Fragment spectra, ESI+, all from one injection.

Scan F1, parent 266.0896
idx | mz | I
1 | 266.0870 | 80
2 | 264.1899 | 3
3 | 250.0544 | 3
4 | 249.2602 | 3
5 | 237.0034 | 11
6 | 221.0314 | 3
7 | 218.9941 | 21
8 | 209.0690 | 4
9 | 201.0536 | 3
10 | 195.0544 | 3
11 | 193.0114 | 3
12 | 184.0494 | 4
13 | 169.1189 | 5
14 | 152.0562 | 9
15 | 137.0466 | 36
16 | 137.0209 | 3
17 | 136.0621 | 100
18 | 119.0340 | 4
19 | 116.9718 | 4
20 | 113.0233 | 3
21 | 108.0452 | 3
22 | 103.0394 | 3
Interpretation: Ion C10H12N5O4+, likely [M+H]+ of C10H11N5O4; structure open. A better scan would help confirm this. Estimated probability 0.85. Retention 0.6 min.
Assigned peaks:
136.0621: C5H6N5+ (C5H6O4 lost)
137.0466: C7H7NO2+•
152.0562: C5H6N5O+ (C5H6O3 lost)
266.0870: C10H12N5O4+ precursor
Candidates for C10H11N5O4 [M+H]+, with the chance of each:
5'-dehydroadenosine, Nc1ncnc2c1ncn2C1OC(C=O)C(O)C1O: 0.17
Adenosine dialdehyde, Nc1ncnc2c1ncn2C(C=O)OC(C=O)CO: 0.10
5-(6-aminopurin-9-yl)-3-hydroxyoxolane-2-carboxylic acid, Nc1ncnc2c1ncn2C1CC(O)C(C(=O)O)O1: 0.03
none of these: 0.70

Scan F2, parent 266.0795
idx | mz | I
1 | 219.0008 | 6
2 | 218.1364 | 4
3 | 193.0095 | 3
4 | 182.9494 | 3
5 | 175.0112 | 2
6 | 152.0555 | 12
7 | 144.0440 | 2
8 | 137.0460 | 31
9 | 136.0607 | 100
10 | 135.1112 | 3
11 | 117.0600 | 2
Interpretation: Not annotated. Retention 0.6 min.

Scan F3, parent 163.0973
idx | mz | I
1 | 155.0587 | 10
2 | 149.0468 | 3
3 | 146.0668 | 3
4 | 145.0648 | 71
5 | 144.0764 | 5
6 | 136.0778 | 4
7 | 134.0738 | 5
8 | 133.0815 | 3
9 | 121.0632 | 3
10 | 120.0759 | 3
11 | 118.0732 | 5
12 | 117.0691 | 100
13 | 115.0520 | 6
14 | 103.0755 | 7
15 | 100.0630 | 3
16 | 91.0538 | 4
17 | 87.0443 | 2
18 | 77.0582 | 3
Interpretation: Low-mass fragments fit 117.0691 C9H9+, 103.0755 C5H11O2+. Retention 1.1 min.

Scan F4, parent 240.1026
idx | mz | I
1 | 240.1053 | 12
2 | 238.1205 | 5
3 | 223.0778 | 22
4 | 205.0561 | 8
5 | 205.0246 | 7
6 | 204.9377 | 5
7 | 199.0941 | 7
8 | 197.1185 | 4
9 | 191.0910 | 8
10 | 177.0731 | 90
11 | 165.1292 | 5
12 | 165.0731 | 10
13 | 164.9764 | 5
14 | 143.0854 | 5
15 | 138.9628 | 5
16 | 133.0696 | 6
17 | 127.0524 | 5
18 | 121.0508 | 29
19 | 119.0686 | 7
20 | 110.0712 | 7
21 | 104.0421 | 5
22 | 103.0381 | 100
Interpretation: Low-mass fragments fit 143.0854 C11H11+. Candidate ion formulas, none certain: C7H18N3O4S+ 0.13. Retention 1.1 min.

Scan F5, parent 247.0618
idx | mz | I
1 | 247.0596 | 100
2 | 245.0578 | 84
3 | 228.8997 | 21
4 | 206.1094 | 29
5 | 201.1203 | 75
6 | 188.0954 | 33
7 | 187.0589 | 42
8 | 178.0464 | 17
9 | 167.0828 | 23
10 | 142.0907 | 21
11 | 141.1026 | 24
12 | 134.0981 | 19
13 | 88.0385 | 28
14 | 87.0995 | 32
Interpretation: Not annotated. Retention 1.1 min.

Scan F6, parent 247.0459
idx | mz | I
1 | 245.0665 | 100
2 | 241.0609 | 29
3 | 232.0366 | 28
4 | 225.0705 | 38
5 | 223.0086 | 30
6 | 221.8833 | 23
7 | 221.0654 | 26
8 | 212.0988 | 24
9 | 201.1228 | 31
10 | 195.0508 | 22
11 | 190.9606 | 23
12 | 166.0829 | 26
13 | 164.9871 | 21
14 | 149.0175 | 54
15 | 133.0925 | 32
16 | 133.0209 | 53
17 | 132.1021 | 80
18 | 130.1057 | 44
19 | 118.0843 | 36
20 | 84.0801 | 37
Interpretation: Low-mass fragments fit 84.0801 C5H10N+. Retention 1.2 min.

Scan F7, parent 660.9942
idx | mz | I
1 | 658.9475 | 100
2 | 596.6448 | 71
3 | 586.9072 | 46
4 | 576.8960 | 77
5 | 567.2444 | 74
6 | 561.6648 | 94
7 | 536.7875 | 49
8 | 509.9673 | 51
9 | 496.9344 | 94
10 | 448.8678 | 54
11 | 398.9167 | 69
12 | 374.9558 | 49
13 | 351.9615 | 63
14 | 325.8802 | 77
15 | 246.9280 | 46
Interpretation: Reads as inorganic or metal-containing ion. Estimated probability 0.65. Retention 1.5 min.

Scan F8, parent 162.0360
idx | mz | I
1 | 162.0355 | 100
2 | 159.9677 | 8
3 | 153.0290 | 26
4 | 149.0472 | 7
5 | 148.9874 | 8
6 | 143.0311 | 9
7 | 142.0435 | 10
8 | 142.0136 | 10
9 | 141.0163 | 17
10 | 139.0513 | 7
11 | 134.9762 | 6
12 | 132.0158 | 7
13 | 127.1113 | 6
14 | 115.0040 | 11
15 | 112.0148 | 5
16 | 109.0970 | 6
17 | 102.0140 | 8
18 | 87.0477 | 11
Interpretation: Precursor loses C2H4O2 to 102.0140. Retention 2.0 min.

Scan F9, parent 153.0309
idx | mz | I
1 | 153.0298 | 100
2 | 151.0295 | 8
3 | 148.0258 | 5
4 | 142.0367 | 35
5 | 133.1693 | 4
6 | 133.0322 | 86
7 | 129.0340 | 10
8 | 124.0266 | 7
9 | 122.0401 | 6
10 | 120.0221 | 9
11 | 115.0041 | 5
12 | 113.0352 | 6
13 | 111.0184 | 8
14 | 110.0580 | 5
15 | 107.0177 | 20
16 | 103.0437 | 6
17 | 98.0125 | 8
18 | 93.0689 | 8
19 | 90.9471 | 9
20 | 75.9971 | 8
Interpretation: Low-mass fragments fit 111.0184 C4H3N2O2+. Retention 2.0 min.

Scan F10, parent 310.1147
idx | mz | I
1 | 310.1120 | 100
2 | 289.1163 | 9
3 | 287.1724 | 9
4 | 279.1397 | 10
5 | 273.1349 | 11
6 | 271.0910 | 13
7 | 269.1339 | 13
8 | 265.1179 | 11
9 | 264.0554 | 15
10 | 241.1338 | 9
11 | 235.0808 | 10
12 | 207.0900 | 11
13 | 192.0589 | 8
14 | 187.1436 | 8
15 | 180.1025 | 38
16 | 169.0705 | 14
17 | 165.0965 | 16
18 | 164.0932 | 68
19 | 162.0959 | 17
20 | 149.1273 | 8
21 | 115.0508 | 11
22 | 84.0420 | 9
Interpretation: Low-mass fragments fit 149.1273 C6H17N2O2+. Candidate ion formulas, none certain: C12H16N5O5+ 0.10. Retention 2.1 min.

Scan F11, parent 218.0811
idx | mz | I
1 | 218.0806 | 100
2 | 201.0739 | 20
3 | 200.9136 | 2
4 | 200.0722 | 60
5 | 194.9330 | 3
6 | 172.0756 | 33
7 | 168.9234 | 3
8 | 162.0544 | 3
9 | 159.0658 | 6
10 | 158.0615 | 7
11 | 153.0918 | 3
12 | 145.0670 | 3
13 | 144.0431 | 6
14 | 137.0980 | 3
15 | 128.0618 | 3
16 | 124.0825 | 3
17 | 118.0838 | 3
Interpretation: Best ion formula, uncertain: C12H12NO3+. The call may need more than this one scan. Retention 2.3 min.

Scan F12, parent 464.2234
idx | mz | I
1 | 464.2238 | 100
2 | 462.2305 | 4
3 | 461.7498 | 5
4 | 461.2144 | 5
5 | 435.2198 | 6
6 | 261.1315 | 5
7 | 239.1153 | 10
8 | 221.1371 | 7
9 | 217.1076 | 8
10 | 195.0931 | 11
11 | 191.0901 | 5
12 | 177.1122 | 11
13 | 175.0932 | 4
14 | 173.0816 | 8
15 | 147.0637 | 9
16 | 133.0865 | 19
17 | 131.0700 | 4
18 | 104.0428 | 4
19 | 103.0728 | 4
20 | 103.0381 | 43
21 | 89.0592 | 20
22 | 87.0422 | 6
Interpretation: Low-mass fragments fit 103.0381 C4H7O3+, 89.0592 C4H9O2+. Retention 3.4 min.

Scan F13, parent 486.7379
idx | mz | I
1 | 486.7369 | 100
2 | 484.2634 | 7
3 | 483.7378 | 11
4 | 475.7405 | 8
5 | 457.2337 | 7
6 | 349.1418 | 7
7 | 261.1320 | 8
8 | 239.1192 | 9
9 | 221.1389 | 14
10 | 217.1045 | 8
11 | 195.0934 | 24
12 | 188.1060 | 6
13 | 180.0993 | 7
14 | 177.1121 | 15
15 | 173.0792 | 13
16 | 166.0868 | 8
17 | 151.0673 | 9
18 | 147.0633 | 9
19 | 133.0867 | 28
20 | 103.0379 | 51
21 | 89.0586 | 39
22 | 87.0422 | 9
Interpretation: Low-mass fragments fit 166.0868 C9H12NO2+, 103.0379 C4H7O3+, 89.0586 C4H9O2+. Retention 3.5 min.

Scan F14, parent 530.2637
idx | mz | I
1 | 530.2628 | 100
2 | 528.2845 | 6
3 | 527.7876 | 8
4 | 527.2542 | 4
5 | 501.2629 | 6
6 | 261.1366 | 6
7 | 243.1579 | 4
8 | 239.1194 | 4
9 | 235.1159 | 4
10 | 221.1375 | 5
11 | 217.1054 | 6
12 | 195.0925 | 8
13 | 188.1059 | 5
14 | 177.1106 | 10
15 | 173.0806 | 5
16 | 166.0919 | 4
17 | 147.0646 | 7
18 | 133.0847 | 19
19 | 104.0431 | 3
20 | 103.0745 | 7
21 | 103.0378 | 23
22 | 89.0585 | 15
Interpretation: Low-mass fragments fit 103.0378 C4H7O3+, 89.0585 C4H9O2+. Retention 3.5 min.

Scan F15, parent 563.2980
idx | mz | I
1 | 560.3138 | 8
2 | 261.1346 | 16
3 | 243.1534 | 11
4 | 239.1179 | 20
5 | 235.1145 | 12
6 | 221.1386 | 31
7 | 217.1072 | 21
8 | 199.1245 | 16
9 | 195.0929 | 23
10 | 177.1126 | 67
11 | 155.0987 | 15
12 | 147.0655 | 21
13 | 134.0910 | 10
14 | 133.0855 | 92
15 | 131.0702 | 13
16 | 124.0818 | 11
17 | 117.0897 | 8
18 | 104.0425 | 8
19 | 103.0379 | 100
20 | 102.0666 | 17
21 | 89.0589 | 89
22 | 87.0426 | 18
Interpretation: Low-mass fragments fit 131.0702 C6H11O3+, 103.0379 C4H7O3+, 89.0589 C4H9O2+. Retention 3.6 min.

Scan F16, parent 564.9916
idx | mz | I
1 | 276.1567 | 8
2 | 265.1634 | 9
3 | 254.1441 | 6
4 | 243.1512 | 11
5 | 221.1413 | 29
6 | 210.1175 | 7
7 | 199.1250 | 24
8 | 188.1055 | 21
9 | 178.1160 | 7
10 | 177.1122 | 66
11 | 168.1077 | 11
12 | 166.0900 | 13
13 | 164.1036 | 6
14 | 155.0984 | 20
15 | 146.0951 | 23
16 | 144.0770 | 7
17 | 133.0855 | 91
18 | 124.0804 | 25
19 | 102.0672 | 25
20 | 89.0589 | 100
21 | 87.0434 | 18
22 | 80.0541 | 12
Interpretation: Low-mass fragments fit 89.0589 C4H9O2+, 87.0434 C4H7O2+. Retention 3.9 min.

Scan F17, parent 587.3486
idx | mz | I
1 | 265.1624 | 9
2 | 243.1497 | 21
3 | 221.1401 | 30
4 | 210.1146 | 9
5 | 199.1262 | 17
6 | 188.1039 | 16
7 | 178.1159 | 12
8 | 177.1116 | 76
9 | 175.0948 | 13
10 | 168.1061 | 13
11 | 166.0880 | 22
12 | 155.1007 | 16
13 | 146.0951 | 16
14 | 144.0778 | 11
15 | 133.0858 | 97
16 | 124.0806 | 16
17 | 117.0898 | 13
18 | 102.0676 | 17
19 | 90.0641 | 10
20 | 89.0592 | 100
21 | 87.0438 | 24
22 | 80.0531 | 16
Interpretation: Low-mass fragments fit 89.0592 C4H9O2+, 87.0438 C4H7O2+. Retention 3.9 min.

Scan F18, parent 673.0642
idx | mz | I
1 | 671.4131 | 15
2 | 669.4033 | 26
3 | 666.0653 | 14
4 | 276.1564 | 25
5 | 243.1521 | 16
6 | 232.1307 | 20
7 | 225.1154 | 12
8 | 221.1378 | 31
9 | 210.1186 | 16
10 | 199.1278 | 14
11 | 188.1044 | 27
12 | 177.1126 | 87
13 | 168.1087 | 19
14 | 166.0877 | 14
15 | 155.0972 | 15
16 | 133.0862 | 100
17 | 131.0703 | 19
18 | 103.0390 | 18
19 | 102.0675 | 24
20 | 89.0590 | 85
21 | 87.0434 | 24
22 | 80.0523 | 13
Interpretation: Low-mass fragments fit 131.0703 C6H11O3+, 103.0390 C4H7O3+, 89.0590 C4H9O2+, 87.0434 C4H7O2+. Retention 4.0 min.

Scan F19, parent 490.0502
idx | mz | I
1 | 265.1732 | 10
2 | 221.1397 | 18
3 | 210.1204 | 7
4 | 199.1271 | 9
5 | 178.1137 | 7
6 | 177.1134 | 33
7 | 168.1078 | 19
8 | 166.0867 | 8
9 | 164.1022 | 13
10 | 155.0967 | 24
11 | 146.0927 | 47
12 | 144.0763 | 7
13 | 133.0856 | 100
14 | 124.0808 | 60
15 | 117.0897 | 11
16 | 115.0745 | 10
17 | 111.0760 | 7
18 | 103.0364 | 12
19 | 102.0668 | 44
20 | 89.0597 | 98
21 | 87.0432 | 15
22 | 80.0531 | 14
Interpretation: Low-mass fragments fit 166.0867 C9H12NO2+, 89.0597 C4H9O2+, 87.0432 C4H7O2+. Retention 4.0 min.

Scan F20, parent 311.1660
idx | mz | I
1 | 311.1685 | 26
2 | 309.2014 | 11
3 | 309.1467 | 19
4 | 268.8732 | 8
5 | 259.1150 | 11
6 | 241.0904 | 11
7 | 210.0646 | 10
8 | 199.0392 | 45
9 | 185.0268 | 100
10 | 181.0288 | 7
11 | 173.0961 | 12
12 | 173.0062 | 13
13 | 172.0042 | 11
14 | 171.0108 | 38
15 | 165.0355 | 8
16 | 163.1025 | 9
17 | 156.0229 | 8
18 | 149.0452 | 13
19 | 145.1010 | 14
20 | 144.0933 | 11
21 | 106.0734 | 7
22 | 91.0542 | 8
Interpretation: Best ion formula, uncertain: C17H27O3S+. A better scan would help confirm this. Estimated probability 0.75. Retention 4.1 min.
Assigned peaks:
91.0542: C7H7+
144.0933: C11H12+•
145.1010: C11H13+ (C6H14O3S lost)
171.0108: C7H7O3S+ (C10H20 lost)
173.0961: C12H13O+ (C5H14O2S lost)
185.0268: C8H9O3S+ (C9H18 lost)
259.1150: C16H19OS+ (CH8O2 lost)
311.1685: C17H27O3S+ precursor

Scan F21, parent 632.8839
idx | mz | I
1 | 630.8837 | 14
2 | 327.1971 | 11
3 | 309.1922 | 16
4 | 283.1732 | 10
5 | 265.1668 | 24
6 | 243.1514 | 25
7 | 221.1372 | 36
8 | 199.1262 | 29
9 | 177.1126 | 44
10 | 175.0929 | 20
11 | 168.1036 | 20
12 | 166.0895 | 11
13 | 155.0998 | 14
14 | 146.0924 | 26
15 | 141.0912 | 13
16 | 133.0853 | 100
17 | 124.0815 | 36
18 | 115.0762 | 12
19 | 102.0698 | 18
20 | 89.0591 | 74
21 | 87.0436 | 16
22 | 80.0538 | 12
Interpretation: Low-mass fragments fit 141.0912 C8H13O2+, 89.0591 C4H9O2+, 87.0436 C4H7O2+. Retention 4.2 min.

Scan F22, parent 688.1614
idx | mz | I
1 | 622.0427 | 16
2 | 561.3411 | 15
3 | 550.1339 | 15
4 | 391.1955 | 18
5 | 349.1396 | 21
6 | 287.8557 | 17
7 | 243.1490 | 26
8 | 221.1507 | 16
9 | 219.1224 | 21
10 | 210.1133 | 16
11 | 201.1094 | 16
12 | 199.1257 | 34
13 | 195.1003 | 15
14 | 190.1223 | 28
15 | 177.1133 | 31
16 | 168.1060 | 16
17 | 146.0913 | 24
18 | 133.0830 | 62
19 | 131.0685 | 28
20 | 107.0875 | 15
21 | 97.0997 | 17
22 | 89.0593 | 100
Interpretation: Low-mass fragments fit 146.0913 C5H12N3O2+, 89.0593 C4H9O2+. Retention 4.3 min.

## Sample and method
Organism or sample type: Homo sapiens
Acquired on: maXis impact HD
Run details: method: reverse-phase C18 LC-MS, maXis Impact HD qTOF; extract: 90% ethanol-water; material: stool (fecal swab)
Dataset: American Gut Phase 1 - Metabolomics
